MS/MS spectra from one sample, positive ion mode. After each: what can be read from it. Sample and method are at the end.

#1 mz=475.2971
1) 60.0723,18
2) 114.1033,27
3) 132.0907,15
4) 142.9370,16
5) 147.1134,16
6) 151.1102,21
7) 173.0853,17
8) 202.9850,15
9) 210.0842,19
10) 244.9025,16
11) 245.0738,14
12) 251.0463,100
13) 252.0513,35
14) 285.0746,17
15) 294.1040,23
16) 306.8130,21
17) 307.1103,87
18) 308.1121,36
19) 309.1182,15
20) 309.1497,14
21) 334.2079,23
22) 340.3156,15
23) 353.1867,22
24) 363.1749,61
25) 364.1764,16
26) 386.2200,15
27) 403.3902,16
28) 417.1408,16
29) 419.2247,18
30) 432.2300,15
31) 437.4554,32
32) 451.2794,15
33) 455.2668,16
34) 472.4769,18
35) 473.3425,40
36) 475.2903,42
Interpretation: Tentative composition C28H44O4P+. Retention 525 s.

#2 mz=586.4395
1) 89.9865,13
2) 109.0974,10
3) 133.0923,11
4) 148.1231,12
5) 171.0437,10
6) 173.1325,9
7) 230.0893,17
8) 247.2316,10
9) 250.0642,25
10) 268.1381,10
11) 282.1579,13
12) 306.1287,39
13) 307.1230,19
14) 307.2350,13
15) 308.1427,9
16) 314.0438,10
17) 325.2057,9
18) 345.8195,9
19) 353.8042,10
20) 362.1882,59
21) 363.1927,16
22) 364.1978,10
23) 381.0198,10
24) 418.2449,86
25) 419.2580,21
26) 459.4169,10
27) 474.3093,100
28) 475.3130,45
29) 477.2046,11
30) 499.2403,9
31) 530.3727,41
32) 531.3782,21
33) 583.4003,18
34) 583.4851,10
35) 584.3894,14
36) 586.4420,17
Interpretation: Ion C36H61NO3P+, likely [M+H]+ of C36H60NO3P; structure open. (p = 0.76). Retention 526 s.
Peak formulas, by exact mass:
- m/z 173.1325 C13H17+
- m/z 362.1882 C20H29NO3P+
- m/z 418.2449 C24H37NO3P+
- m/z 474.3093 C28H45NO3P+
- m/z 530.3727 C32H53NO3P+ loss of C4H8
- m/z 586.4420 C36H61NO3P+ (precursor)
Structure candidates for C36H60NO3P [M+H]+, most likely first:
- CCCCN(CCCC)P(=O)(Oc1ccc(C(C)(C)C)cc1C(C)(C)C)Oc1ccc(C(C)(C)C)cc1C(C)(C)C (in silico), p=0.11
- CC(C)(C)c1cc(C(C)(C)C)c(OP(N)(=O)Oc2c(C(C)(C)C)cc(C(C)(C)C)cc2C(C)(C)C)c(C(C)(C)C)c1 (in silico), p=0.03
- other, p=0.86

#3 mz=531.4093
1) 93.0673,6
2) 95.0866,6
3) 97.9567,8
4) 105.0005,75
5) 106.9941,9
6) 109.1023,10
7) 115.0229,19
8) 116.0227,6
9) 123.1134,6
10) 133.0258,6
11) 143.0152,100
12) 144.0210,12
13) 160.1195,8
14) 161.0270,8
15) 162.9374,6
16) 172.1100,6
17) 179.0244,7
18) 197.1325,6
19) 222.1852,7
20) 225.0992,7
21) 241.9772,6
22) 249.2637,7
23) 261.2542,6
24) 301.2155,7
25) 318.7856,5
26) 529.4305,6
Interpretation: Tentative composition C30H59O5S+. (p = 0.58). Retention 551 s.
Peak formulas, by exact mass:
- m/z 95.0866 C7H11+
- m/z 105.0005 C3H5O2S+
- m/z 109.1023 C8H13+
- m/z 143.0152 C6H7O2S+
- m/z 161.0270 C6H9O3S+
- m/z 197.1325 C15H17+
- m/z 261.2542 C19H33+
- m/z 301.2155 C17H33O2S+
Structure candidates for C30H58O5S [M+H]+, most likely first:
- Didodecyl 3,3'-sulphinylbispropionate, CCCCCCCCCCCCOC(=O)CC[S+]([O-])CCC(=O)OCCCCCCCCCCCC, p=0.44
- other, p=0.56

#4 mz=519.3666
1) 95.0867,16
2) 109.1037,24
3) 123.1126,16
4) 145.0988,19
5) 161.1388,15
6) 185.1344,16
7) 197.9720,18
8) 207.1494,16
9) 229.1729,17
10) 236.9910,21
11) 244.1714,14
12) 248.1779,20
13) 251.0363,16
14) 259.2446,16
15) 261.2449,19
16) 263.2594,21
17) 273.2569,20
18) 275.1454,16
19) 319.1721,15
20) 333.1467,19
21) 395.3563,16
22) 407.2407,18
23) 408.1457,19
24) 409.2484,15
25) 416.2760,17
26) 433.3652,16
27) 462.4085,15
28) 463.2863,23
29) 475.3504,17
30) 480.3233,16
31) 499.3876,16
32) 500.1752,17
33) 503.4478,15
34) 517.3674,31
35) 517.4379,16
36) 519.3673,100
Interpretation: Tentative composition C29H52NaO6+. This scan alone may not settle the call. Some main peaks are unassigned, so the spectrum may be mixed. Retention 519 s.

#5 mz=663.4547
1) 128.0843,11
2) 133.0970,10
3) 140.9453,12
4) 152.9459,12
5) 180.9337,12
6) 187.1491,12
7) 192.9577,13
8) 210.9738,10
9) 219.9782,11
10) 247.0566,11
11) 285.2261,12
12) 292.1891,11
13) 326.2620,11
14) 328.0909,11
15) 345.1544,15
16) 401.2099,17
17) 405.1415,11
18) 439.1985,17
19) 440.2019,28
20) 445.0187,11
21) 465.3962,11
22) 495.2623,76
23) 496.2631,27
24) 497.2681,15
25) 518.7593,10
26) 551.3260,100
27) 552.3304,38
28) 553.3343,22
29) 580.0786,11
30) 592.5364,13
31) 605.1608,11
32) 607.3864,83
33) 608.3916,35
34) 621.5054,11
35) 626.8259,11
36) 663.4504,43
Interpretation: [M+H]+ of C42H63O4P; a weak lead is Tris(2,4-di-tert-butylphenyl)phosphate, CC(C)(C)c1ccc(OP(=O)(Oc2ccc(C(C)(C)C)cc2C(C)(C)C)Oc2ccc(C(C)(C)C)cc2C(C)(C)C)c(C(C)(C)C)c1 or something close to it. (p = 0.60). Retention 549 s.
Peak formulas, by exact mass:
- m/z 187.1491 C14H19+
- m/z 439.1985 C26H32O4P+
- m/z 495.2623 C30H40O4P+
- m/z 551.3260 C34H48O4P+
- m/z 607.3864 C38H56O4P+ loss of C4H8
- m/z 663.4504 C42H64O4P+ (precursor)
Structure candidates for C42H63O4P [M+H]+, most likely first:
- Tris(2,4-di-tert-butylphenyl)phosphate, CC(C)(C)c1ccc(OP(=O)(Oc2ccc(C(C)(C)C)cc2C(C)(C)C)Oc2ccc(C(C)(C)C)cc2C(C)(C)C)c(C(C)(C)C)c1, p=0.43
- tris(2,6-ditert-butylphenyl) phosphate, CC(C)(C)c1cccc(C(C)(C)C)c1OP(=O)(Oc1c(C(C)(C)C)cccc1C(C)(C)C)Oc1c(C(C)(C)C)cccc1C(C)(C)C, p=0.06
- tris(2,5-ditert-butylphenyl) phosphate, CC(C)(C)c1ccc(C(C)(C)C)c(OP(=O)(Oc2cc(C(C)(C)C)ccc2C(C)(C)C)Oc2cc(C(C)(C)C)ccc2C(C)(C)C)c1, p=0.03
- CC(C)(C)c1cc(OP(=O)(Oc2ccc(C(C)(C)C)cc2C(C)(C)C)Oc2ccc(C(C)(C)C)cc2C(C)(C)C)cc(C(C)(C)C)c1, p=0.03
- other, p=0.45

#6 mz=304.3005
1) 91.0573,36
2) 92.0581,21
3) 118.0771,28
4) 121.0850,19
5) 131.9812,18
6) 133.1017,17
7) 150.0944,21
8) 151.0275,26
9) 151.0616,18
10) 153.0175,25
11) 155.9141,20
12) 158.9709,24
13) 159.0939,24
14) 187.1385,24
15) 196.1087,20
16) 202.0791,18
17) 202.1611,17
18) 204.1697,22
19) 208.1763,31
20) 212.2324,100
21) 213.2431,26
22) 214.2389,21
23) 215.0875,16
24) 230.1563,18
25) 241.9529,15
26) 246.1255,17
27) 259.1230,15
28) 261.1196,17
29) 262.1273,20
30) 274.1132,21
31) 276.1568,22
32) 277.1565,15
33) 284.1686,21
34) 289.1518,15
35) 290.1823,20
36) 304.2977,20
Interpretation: Tentative composition C21H38N+. Some main peaks are unassigned, so the spectrum may be mixed. Retention 533 s.

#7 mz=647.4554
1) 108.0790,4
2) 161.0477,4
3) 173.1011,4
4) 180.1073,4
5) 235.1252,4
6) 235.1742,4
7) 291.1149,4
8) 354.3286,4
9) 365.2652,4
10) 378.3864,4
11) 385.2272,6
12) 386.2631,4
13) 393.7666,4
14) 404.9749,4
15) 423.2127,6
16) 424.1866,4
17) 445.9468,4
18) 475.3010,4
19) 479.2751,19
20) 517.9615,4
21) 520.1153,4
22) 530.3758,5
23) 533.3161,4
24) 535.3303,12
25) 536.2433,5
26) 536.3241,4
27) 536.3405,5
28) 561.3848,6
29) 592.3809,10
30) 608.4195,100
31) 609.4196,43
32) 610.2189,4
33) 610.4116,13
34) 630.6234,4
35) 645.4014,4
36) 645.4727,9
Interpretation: Tentative composition C42H64O3P+. This scan alone may not settle the call. Retention 526 s.

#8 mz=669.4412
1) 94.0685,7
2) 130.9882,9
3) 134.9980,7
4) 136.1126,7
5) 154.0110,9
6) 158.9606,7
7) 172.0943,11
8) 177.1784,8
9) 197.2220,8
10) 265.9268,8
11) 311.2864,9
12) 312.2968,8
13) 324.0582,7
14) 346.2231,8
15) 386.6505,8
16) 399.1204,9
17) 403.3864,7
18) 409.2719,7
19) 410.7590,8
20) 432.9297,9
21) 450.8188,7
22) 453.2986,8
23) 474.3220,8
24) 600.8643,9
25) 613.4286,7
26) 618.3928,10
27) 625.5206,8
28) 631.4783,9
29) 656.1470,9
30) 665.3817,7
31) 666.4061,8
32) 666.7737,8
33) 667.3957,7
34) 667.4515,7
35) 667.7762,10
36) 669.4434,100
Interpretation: Tentative composition C42H63NaO3P+. This ion alone may not settle the call. Retention 523 s.

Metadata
Mass spectrometer: maXis
Run details: extract: methanol; run type: standard; dose: 10 µM
Dataset: NIH Pharmacologically Active Library
